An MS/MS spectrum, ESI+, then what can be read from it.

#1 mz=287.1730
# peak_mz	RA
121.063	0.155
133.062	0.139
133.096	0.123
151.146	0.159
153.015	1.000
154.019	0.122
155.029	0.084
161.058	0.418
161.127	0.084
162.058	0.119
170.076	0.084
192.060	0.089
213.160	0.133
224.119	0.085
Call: Low-mass fragments fit 133.096 C5H13N2O2+. No confident formula. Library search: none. Retention time: 430 s.

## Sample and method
Listed for the study as a whole: Homo sapiens, Rattus norvegicus
MS platform: maXis
Preparation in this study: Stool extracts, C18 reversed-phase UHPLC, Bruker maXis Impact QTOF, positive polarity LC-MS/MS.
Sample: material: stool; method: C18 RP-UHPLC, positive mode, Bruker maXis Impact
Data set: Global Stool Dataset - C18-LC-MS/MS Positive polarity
